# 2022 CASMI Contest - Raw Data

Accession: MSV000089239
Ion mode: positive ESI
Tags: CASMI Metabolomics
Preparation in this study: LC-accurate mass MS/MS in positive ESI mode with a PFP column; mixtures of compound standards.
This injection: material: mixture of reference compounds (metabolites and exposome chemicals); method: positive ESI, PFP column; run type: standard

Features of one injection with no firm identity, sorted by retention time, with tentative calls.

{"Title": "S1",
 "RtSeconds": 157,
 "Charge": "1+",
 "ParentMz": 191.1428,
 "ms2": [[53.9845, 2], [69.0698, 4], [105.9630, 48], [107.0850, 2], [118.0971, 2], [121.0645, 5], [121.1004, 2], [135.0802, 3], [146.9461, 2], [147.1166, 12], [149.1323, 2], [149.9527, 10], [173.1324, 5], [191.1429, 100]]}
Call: Ion formula probably C13H19O+.

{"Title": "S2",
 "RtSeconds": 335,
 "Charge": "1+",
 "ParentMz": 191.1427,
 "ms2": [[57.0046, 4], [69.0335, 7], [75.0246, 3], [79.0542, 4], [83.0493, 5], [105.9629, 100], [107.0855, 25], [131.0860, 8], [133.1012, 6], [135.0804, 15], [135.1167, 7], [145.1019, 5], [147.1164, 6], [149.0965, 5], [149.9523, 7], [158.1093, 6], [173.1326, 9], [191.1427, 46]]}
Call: Composition C13H19O+; not identified further. Some main peaks are unassigned, so the spectrum may be mixed.

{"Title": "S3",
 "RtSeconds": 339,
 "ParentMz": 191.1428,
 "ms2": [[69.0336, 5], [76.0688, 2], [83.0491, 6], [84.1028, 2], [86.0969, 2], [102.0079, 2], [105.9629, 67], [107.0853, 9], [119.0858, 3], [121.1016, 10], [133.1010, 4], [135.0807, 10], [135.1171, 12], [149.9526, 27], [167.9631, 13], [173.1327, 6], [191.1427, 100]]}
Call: Composition C13H19O+; not identified further.

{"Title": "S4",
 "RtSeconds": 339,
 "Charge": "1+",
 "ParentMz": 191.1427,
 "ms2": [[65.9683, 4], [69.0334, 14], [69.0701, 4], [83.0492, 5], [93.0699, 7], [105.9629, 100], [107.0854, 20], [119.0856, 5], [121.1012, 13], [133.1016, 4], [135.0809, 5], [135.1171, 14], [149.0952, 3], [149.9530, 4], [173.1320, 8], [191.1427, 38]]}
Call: Composition C13H19O+; not identified further. Some main peaks are unassigned, so the spectrum may be mixed.
